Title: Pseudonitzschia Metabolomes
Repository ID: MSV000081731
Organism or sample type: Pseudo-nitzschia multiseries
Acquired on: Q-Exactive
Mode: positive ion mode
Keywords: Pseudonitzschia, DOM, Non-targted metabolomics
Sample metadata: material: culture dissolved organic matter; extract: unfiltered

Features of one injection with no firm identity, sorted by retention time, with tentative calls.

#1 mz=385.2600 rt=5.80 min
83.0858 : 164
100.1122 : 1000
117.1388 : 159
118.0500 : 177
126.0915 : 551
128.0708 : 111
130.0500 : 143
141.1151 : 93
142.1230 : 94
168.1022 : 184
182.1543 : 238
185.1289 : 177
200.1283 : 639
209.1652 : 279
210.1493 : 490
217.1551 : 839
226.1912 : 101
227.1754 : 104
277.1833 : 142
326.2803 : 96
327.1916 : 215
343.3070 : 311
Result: Small ions: 168.1022 C9H14NO2+, 142.1230 C8H16NO+, 130.0500 C5H8NO3+, 128.0708 C6H10NO2+, 126.0915 C7H12NO+, 118.0500 C4H8NO3+, 117.1388 C6H17N2+, 100.1122 C6H14N+, 83.0858 C6H11+. Formula: undetermined. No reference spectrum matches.

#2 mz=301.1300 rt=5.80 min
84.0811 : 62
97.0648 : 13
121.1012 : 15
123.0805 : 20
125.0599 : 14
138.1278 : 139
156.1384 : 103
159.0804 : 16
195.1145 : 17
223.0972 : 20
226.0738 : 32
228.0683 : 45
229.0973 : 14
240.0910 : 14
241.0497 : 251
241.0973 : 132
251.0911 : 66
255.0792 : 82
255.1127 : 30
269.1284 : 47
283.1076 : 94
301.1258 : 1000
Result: Small ions: 156.1384 C9H18NO+, 138.1278 C9H16N+, 125.0599 C7H9O2+, 123.0805 C8H11O+, 121.1012 C9H13+, 97.0648 C6H9O+, 84.0811 C5H10N+. Often a marker: 84.0811 (lysine or pipecolate immonium); isomers are possible. Formula: undetermined. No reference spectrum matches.

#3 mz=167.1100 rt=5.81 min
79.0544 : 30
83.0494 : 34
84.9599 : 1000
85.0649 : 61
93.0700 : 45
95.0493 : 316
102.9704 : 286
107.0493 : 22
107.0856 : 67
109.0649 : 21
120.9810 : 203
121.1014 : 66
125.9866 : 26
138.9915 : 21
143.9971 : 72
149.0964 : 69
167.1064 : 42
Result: Formula: undetermined. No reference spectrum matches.

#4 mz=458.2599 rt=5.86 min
87.0440 : 42 [C4H7O2+]
89.0599 : 397 [C4H9O2+]
91.0545 : 35
101.0596 : 122 [C5H9O2+]
103.0753 : 375 [C5H11O2+]
112.8884 : 26
115.0758 : 41 [C6H11O2+]
117.0548 : 1000 [C5H9O3+]
117.0909 : 193 [C6H13O2+]
131.0704 : 320 [C6H11O3+]
133.0863 : 194 [C6H13O3+]
140.0681 : 30
147.1020 : 137 [C7H15O3+]
161.0809 : 107 [C7H13O4+]
161.1178 : 61 [C8H17O3+]
205.1432 : 55 [C10H21O4+]
216.9917 : 28
267.1441 : 119 [C11H23O7+]
377.1593 : 30
421.2523 : 31
447.3494 : 31
458.2633 : 30 [C19H40NO11+ precursor]
Result: [M+NH4]+ of C19H36O11; a weak lead is COC(=O)CCOCCOCCOCCOCCOCCOCCOCC(=O)OC or something close to it.
Candidates, with the chance of each: NOCCOCCOCCOCCOCCOCCOCCOCCOCCC(=O)O as [M+H]+: 0.11; COC(=O)CCOCCOCCOCCOCCOCCOCCOCC(=O)OC as [M+NH4]+: 0.04; something else: 0.85

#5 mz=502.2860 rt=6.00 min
87.0441 : 67 [C4H7O2+]
89.0599 : 282 [C4H9O2+]
101.0600 : 54 [C5H9O2+]
103.0756 : 147 [C5H11O2+]
117.0548 : 1000 [C5H9O3+]
117.0911 : 61 [C6H13O2+]
131.0704 : 390 [C6H11O3+]
133.0861 : 136 [C6H13O3+]
147.1017 : 113 [C7H15O3+]
161.0809 : 134 [C7H13O4+]
161.1172 : 29
177.1123 : 31
191.1286 : 24
267.1424 : 24
311.1699 : 24
355.1961 : 22
447.3456 : 29
502.2905 : 28 [C21H44NO12+ precursor]
Result: [M+NH4]+ of C21H40O12; a weak lead is COC(=O)CCOCCOCCOCCOCCOCCOCCOCCOCC(=O)OC or something close to it.
Candidates for C21H40O12 [M+NH4]+, with the chance of each: COC(=O)CCOCCOCCOCCOCCOCCOCCOCCOCC(=O)OC: 0.41; CC(=O)OCCOCCOCCOCCOCCOCCOCCOCCOCCC(=O)O: 0.09; COC(=O)COCCOCCOCCOCCOCCOCCOCCOCCOC(C)=O: 0.06; something else: 0.44

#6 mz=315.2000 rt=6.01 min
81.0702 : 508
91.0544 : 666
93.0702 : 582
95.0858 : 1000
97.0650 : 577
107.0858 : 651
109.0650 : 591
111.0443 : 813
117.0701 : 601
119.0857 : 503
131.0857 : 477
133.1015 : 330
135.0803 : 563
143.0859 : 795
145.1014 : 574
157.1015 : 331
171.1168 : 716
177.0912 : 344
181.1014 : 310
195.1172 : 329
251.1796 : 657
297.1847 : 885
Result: Small ions: 111.0443 C6H7O2+, 109.0650 C7H9O+, 107.0858 C8H11+, 97.0650 C6H9O+, 95.0858 C7H11+, 93.0702 C7H9+, 91.0544 C7H7+, 81.0702 C6H9+. Often a marker: 91.0544 (benzyl or tropylium); isomers are possible. Formula: undetermined. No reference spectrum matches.

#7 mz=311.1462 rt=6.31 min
83.0493 : 78 [C5H7O+]
95.0857 : 69 [C7H11+]
97.0649 : 107 [C6H9O+]
101.0600 : 167 [C5H9O2+]
107.0855 : 80 [C8H11+]
111.0807 : 86 [C7H11O+]
121.0649 : 433 [C8H9O+]
123.0805 : 874 [C8H11O+]
125.0596 : 79 [C7H9O2+]
133.1010 : 70 [C10H13+]
187.1125 : 116 [C13H15O+]
191.1071 : 87 [C12H15O2+]
205.1231 : 165 [C13H17O2+]
215.1076 : 105 [C14H15O2+]
217.1224 : 69 [C14H17O2+]
233.1181 : 346 [C14H17O3+]
247.1323 : 103
251.0892 : 107 [C11H16NaO5+]
261.1124 : 86
265.1435 : 389
293.1382 : 88
311.1463 : 1000 [C14H24NaO6+ precursor]
Result: Tentative composition C14H24NaO6+. The call may need more than this one scan.

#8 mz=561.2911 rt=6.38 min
79.0545 : 247 [C6H7+]
81.0701 : 263 [C6H9+]
93.0700 : 172 [C7H9+]
95.0856 : 472 [C7H11+]
107.0855 : 186 [C8H11+]
121.1013 : 159 [C9H13+]
123.0806 : 297 [C8H11O+]
129.0548 : 138 [C6H9O3+]
131.0856 : 157 [C10H11+]
145.1014 : 125 [C11H13+]
149.0964 : 386 [C10H13O+]
169.1013 : 122 [C13H13+]
187.1121 : 172 [C13H15O+]
197.1174 : 1000 [C11H17O3+]
215.1280 : 493 [C11H19O4+]
223.1332 : 365 [C13H19O3+]
225.1643 : 174 [C17H21+]
235.1483 : 135 [C18H19+]
253.1589 : 295 [C18H21O+]
271.1693 : 385 [C18H23O2+]
345.2069 : 154
363.2175 : 186 [C21H31O5+]
Result: Tentative composition C27H45O12+.

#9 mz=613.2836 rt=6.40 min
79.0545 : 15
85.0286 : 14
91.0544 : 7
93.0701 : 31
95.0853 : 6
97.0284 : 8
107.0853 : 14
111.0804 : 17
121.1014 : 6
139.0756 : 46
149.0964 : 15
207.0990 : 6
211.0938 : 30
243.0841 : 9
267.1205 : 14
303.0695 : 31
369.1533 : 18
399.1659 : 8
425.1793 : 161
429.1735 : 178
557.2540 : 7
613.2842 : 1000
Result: Small ions: 149.0964 C10H13O+, 139.0756 C8H11O2+, 111.0804 C7H11O+, 107.0853 C8H11+, 93.0701 C7H9+, 85.0286 C4H5O2+, 79.0545 C6H7+. Ranked ion formulas (unconfirmed): C28H46NaO13+, score 0.16. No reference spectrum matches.

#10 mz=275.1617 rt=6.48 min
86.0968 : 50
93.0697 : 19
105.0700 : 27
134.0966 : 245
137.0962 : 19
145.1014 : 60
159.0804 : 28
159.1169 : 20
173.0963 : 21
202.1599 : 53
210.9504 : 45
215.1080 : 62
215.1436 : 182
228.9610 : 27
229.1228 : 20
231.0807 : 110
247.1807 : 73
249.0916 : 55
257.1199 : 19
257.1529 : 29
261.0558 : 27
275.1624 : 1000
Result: Small ions: 137.0962 C9H13O+, 105.0700 C8H9+, 93.0697 C7H9+, 86.0968 C5H12N+. Often a marker: 86.0968 (leucine or isoleucine immonium); isomers are possible. Formula: undetermined. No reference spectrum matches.

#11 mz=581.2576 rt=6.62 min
79.0542 : 9 [C6H7+]
85.0286 : 13 [C4H5O2+]
89.0598 : 18 [C4H9O2+]
91.0541 : 11 [C7H7+]
93.0700 : 53 [C7H9+]
95.0857 : 9 [C7H11+]
107.0859 : 11 [C8H11+]
111.0806 : 32 [C7H11O+]
121.1014 : 31 [C9H13+]
131.0856 : 11 [C10H11+]
135.0802 : 10 [C9H11O+]
139.0762 : 12 [C8H11O2+]
149.0963 : 17 [C10H13O+]
184.0740 : 29 [C9H12O4+•]
207.1005 : 14
303.0688 : 15 [C10H16NaO9+]
397.1475 : 164 [C17H26NaO9+]
399.1647 : 12 [C19H27O9+]
423.1583 : 9
425.1788 : 114 [C19H30NaO9+]
426.7698 : 9
581.2572 : 1000 [C27H42NaO12+ precursor]
Result: Tentative composition C27H42NaO12+.

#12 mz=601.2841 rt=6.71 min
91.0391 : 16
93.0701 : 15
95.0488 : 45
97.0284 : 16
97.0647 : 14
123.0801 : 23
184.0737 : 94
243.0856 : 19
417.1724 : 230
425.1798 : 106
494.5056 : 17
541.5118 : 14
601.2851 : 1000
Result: Small ions: 97.0647 C6H9O+, 97.0284 C5H5O2+, 93.0701 C7H9+, 91.0391 C3H7O3+. Ranked ion formulas (unconfirmed): C27H46NaO13+, score 0.30. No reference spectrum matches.

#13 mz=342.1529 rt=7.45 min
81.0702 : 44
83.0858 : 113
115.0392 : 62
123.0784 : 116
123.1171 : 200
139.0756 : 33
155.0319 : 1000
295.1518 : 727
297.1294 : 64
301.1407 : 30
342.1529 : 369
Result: Small ions: 123.1171 C9H15+, 115.0392 C5H7O3+, 83.0858 C6H11+. Ranked ion formulas (unconfirmed): C14H25NNaO7+, score 0.09. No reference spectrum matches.

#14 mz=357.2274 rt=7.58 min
87.0441 : 137 [C4H7O2+]
89.0598 : 20
91.0544 : 1000 [C7H7+]
95.0859 : 24
115.0754 : 80 [C6H11O2+]
119.0859 : 24
121.1010 : 21
123.0805 : 25
131.0706 : 59 [C6H11O3+]
131.0859 : 25
149.0598 : 20
233.1179 : 25
279.1203 : 65
315.1788 : 41
316.1592 : 26
357.2253 : 383 [C19H33O6+ precursor]
Result: Tentative composition C19H33O6+. This ion alone may not settle the call.

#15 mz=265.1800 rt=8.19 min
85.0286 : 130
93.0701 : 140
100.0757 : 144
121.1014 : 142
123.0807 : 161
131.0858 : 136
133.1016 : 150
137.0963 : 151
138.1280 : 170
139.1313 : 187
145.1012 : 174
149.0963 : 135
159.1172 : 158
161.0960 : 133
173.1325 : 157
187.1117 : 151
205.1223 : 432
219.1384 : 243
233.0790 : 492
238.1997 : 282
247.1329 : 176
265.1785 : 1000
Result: Precursor loses C2H6O to 219.1384. Small ions: 173.1325 C13H17+, 159.1172 C12H15+, 149.0963 C10H13O+, 145.1012 C11H13+, 137.0963 C9H13O+, 133.1016 C10H13+, 131.0858 C10H11+, 123.0807 C8H11O+, 121.1014 C9H13+, 100.0757 C5H10NO+, 93.0701 C7H9+, 85.0286 C4H5O2+. Formula: undetermined. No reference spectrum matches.
